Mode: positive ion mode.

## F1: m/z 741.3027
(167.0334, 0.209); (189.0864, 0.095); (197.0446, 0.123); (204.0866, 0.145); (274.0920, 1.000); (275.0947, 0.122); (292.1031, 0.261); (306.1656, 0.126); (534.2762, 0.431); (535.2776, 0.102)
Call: Ranked ion formulas (unconfirmed): C29H49N4O18+, score 0.51. The first would be C29H48N4O18 as [M+H]+. Under C29H49N4O18+: fragments: 534.2762 C21H44NO14+, 306.1656 C12H24N3O6+, 292.1031 C11H18NO8+, 274.0920 C11H16NO7+, 204.0866 C8H14NO5+, 189.0864 C7H13N2O4+, 167.0334 C8H7O4+. Retention time: 1.5 min.

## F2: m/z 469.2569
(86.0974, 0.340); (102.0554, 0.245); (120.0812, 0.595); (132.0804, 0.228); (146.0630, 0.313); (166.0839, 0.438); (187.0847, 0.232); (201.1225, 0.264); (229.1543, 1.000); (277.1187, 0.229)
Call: By mass alone: 132.0804 C9H10N+, 102.0554 C4H8NO2+. Retention time: 3.7 min.

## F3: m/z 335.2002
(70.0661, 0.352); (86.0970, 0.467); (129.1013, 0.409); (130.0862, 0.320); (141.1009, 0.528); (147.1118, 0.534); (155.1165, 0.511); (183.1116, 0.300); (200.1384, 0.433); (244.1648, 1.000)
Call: By mass alone: 147.1118 C6H15N2O2+, 130.0862 C6H12NO2+, 86.0970 C5H12N+. Often a marker: 86.0970 (leucine or isoleucine immonium); isomers are possible. Retention time: 2.3 min.

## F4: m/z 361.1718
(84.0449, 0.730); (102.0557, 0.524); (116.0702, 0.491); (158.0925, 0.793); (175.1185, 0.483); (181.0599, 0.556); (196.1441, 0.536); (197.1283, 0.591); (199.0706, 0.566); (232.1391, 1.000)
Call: Likely formula C14H24N4O7 ([M+H]+, ion C14H25N4O7+). Retention time: 0.4 min.
Assigned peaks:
  199.0706: C8H11N2O4+
  197.1283: C10H17N2O2+
  196.1441: C10H18N3O+
  181.0599: C8H9N2O3+
  175.1185: C6H15N4O2+
  158.0925: C6H12N3O2+
  116.0702: C5H10NO2+
  102.0557: C4H8NO2+
  84.0449: C4H6NO+
Ranked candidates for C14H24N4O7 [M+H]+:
  Asn-Glu-Val, CC(C)C(NC(=O)C(CCC(=O)O)NC(=O)C(N)CC(N)=O)C(=O)O, p=0.04
  Asp-Gln-Val, CC(C)C(NC(=O)C(CCC(N)=O)NC(=O)C(N)CC(=O)O)C(=O)O, p=0.04
  Glu-Asn-Val, CC(C)C(NC(=O)C(CC(N)=O)NC(=O)C(N)CCC(=O)O)C(=O)O, p=0.03
  other, p=0.89

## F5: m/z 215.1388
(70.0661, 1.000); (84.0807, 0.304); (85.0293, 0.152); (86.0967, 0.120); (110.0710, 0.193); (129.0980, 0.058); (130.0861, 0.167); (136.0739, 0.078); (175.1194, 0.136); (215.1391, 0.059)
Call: Likely formula C10H18N2O3 ([M+H]+, ion C10H19N2O3+). Retention time: 0.4 min.

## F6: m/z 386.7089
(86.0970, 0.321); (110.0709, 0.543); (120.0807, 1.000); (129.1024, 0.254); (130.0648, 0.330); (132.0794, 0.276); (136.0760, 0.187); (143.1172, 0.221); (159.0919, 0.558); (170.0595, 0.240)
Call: By mass alone: 159.0919 C10H11N2+, 130.0648 C9H8N+, 110.0709 C5H8N3+, 86.0970 C5H12N+. Often a marker: 159.0919 (tryptophan immonium), 130.0648 (indole methylene), 110.0709 (histidine immonium); isomers are possible. Retention time: 2.9 min.

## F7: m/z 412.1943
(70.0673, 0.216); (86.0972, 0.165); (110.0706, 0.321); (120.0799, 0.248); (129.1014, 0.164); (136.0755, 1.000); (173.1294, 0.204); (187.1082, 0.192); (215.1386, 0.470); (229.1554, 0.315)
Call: By mass alone: 110.0706 C5H8N3+. Often a marker: 110.0706 (histidine immonium); isomers are possible. Retention time: 2.9 min.

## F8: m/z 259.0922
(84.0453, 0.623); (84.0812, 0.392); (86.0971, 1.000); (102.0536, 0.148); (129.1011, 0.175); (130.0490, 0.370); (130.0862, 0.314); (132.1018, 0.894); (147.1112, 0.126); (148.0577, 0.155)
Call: Composition C10H15N2O6+; not identified further. This ion alone may not settle the call. Retention time: 0.4 min.

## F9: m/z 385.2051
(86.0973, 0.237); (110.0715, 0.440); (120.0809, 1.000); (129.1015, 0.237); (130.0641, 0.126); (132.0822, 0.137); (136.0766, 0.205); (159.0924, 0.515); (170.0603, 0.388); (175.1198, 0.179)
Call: Unassigned. Retention time: 2.9 min.

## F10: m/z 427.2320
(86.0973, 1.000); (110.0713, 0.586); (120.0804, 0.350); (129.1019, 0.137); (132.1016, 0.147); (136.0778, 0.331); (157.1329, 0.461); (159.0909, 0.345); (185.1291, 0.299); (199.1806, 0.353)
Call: By mass alone: 159.0909 C10H11N2+. Often a marker: 159.0909 (tryptophan immonium); isomers are possible. Retention time: 3.6 min.

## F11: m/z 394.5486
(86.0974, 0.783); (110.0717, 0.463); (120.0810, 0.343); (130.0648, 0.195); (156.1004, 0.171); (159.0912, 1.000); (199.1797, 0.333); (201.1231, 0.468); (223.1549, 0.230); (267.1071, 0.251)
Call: By mass alone: 159.0912 C10H11N2+, 130.0648 C9H8N+. Often a marker: 159.0912 (tryptophan immonium), 130.0648 (indole methylene); isomers are possible. Retention time: 3.6 min.

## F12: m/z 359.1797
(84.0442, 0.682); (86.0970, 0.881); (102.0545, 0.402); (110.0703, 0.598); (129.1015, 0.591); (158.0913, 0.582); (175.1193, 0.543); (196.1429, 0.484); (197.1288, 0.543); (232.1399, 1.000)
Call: By mass alone: 110.0703 C5H8N3+, 102.0545 C4H8NO2+, 86.0970 C5H12N+, 84.0442 C4H6NO+. Often a marker: 110.0703 (histidine immonium), 86.0970 (leucine or isoleucine immonium), 84.0442 (glutamate or glutamine fragment); isomers are possible. Retention time: 0.4 min.

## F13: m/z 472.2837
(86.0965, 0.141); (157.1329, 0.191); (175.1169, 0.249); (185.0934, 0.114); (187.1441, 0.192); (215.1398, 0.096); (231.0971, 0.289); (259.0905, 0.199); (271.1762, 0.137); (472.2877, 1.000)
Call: By mass alone: 86.0965 C5H12N+. Often a marker: 86.0965 (leucine or isoleucine immonium); isomers are possible. Retention time: 1.8 min.

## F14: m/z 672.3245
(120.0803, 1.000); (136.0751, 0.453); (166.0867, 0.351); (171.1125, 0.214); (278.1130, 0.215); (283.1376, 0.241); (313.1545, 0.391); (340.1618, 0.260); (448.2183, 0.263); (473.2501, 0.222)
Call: By mass alone: 166.0867 C9H12NO2+. Retention time: 4.3 min.

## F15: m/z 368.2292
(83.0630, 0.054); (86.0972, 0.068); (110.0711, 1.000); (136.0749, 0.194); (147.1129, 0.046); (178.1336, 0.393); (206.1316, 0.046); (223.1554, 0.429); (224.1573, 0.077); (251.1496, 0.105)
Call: [M+H]+ of C17H29N5O4; a weak lead is CC(C)CC(NC(=O)C(N)Cc1cnc[nH]1)C(=O)NC(C(=O)O)C(C)C or something close to it. Retention time: 0.8 min.
Assigned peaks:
  251.1496: C12H19N4O2+
  223.1554: C11H19N4O+
  178.1336: C10H16N3+
  147.1129: C6H15N2O2+
  110.0711: C5H8N3+
  86.0972: C5H12N+

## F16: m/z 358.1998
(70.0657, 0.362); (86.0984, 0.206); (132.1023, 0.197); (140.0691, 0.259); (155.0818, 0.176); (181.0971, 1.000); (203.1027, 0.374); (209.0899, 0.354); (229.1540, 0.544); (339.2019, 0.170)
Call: Likely formula C16H27N3O6 ([M+H]+, ion C16H28N3O6+). Retention time: 1.3 min.
Assigned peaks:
  229.1540: C11H21N2O3+
  203.1027: C8H15N2O4+
  181.0971: C9H13N2O2+
  155.0818: C7H11N2O2+
  132.1023: C6H14NO2+
  70.0657: C4H8N+

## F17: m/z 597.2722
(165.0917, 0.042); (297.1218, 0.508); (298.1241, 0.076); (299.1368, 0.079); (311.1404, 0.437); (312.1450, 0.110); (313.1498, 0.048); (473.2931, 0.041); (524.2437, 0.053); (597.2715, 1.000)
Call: Likely formula C34H36N4O6 ([M+H]+, ion C34H37N4O6+). Retention time: 5.8 min.
Assigned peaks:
  597.2715: C34H37N4O6+ precursor
  524.2437: C33H34NO5+ loss of CH3N3O
  311.1404: C21H17N3+•
  299.1368: C14H21NO6+•
  297.1218: C17H17N2O3+
  165.0917: C10H13O2+
Ranked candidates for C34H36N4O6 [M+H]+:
  C=CC1=C(C)C(C=c2[nH]c(=Cc3[nH]c(C=C4NC(=O)C(C)=C4C=C)c(C)c3CCC(=O)O)c(CCC(=O)OC)c2C)=NC1=O (in silico), p=0.05
  C=CC1=C(C)C(C=c2[nH]c(=Cc3[nH]c(C=C4NC(=O)C(C)=C4C=C)c(C)c3CCC(=O)OC)c(CCC(=O)O)c2C)=NC1=O (in silico), p=0.05
  other, p=0.90

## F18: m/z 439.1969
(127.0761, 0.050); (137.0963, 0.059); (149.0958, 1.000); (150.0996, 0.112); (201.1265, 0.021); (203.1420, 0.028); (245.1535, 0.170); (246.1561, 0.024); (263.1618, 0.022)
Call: Tentative composition C22H31O9+. Retention time: 4.2 min.
Assigned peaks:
  245.1535: C16H21O2+
  149.0958: C10H13O+
  137.0963: C9H13O+
  127.0761: C7H11O2+

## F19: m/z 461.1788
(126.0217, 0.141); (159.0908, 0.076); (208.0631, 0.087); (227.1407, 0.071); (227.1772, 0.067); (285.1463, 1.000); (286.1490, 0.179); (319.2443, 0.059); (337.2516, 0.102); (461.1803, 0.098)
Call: Mass differences fit C6H8O6 to 285.1463. By mass alone: 159.0908 C10H11N2+. Retention time: 4.2 min.

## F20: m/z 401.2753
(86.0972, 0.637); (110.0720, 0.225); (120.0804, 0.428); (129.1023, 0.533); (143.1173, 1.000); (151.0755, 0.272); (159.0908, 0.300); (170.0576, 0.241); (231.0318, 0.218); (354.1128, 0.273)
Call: Likely formula C19H36N4O5 ([M+H]+, ion C19H37N4O5+). A better scan would help confirm this. Retention time: 3.4 min.
Assigned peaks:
  159.0908: C10H11N2+
  151.0755: C9H11O2+
  143.1173: C7H15N2O+
  110.0720: C5H8N3+
  86.0972: C5H12N+

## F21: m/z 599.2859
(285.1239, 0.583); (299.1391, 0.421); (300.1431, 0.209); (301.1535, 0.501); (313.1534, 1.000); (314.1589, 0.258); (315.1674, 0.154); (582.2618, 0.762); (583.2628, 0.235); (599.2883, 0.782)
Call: [M+H]+ of C34H38N4O6; a weak lead is C=CC1=C(C)C(=Cc2[nH]c(Cc3[nH]c(C=C4NC(=O)C(C)=C4C=C)c(C)c3CCC(=O)O)c(CCC(=O)OC)c2C)NC1=O or something close to it. Likely class: Tetrapyrroles and derivatives. Retention time: 5.2 min.
Assigned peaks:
  599.2883: C34H39N4O6+ precursor
  582.2618: C34H36N3O6+ loss of NH3
  313.1534: C18H21N2O3+
  301.1535: C17H21N2O3+
  299.1391: C17H19N2O3+
  285.1239: C16H17N2O3+
Ranked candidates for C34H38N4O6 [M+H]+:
  C=CC1=C(C)C(=Cc2[nH]c(Cc3[nH]c(C=C4NC(=O)C(C)=C4C=C)c(C)c3CCC(=O)O)c(CCC(=O)OC)c2C)NC1=O, p=0.13
  C=CC1=C(C)C(=O)NC1=Cc1[nH]c(Cc2[nH]c(C=C3NC(=O)C(C)=C3C=C)c(C)c2CCC(=O)OC)c(CCC(=O)O)c1C, p=0.04
  other, p=0.83

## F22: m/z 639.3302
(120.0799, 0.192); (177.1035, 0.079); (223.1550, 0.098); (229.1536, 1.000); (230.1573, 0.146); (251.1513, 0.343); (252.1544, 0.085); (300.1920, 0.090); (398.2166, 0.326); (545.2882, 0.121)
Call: Not annotated. Retention time: 4.7 min.

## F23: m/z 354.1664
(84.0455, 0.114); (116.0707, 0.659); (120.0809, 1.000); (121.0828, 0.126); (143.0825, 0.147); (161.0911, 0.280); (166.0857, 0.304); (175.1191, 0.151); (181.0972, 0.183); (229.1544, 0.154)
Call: Likely formula C16H23N3O6 ([M+H]+, ion C16H24N3O6+). Retention time: 1.3 min.
Assigned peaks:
  229.1544: C11H21N2O3+
  181.0972: C9H13N2O2+
  166.0857: C9H12NO2+
  161.0911: C6H13N2O3+
  116.0707: C5H10NO2+
Ranked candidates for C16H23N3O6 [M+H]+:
  Ser-Thr-Phe, CC(O)C(NC(=O)C(N)CO)C(=O)NC(Cc1ccccc1)C(=O)O, p=0.30
  other, p=0.70

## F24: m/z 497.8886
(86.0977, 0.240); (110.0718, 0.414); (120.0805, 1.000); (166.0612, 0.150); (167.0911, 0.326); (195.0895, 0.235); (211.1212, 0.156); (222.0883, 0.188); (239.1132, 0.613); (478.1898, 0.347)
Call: Unknown. Retention time: 3.8 min.

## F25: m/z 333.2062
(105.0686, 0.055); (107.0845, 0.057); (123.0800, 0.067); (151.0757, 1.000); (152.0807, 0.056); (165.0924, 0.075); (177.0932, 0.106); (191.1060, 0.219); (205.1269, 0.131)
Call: [M+H]+ of C20H28O4; a weak lead is 7'-carboxy-gamma-tocotrienol, CC(=CCCC1(C)CCc2cc(O)c(C)c(C)c2O1)CCC(=O)O or something close to it. Retention time: 4.9 min.
Assigned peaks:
  191.1060: C12H15O2+
  151.0757: C9H11O2+
  123.0800: C8H11O+
  107.0845: C8H11+
Ranked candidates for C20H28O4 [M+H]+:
  7'-carboxy-gamma-tocotrienol, CC(=CCCC1(C)CCc2cc(O)c(C)c(C)c2O1)CCC(=O)O, p=0.29
  CC(C)=CCc1c(O)c(C)c(C)c2c1CCC(C)(CCC(=O)O)O2, p=0.14
  CCOC(=O)C(C)=CCCC1(C)CCc2cc(O)c(C)c(C)c2O1, p=0.08
  other, p=0.49

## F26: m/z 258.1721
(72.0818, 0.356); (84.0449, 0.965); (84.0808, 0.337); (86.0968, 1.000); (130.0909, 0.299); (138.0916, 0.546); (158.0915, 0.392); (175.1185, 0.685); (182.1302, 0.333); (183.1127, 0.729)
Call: By mass alone: 138.0916 C8H12NO+, 86.0968 C5H12N+, 84.0808 C5H10N+, 84.0449 C4H6NO+. Often a marker: 86.0968 (leucine or isoleucine immonium), 84.0808 (lysine or pipecolate immonium), 84.0449 (glutamate or glutamine fragment); isomers are possible. Retention time: 0.7 min.

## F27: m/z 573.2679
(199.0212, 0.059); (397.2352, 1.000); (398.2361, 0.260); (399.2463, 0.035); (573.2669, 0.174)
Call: Tentative composition C29H42NaO10+. Retention time: 5.6 min.
Assigned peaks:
  573.2669: C29H42NaO10+ precursor
  397.2352: C23H34NaO4+
  199.0212: C6H8NaO6+

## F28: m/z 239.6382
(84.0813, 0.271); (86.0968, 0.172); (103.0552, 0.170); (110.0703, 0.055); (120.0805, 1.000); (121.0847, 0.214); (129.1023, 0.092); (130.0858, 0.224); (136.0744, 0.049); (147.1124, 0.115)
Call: No confident match or formula. Retention time: 0.7 min.

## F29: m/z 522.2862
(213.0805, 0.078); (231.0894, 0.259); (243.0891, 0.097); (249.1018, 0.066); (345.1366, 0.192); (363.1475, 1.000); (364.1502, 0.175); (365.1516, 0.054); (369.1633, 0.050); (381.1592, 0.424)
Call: Tentative composition C26H45NNaO6S+. Retention time: 4.5 min.
Assigned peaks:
  381.1592: C17H28NNaO5S+•
  363.1475: C17H26NNaO4S+•
  345.1366: C16H25O6S+
  243.0891: C8H19O6S+
Ranked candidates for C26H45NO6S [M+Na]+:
  Taurodeoxycholic acid, CC(CCC(=O)NCCS(=O)(=O)O)C1CCC2C3CCC4CC(O)CCC4(C)C3CC(O)C12C, p=0.15
  other, p=0.85

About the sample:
Species: Mus musculus
Acquired on: impact
Preparation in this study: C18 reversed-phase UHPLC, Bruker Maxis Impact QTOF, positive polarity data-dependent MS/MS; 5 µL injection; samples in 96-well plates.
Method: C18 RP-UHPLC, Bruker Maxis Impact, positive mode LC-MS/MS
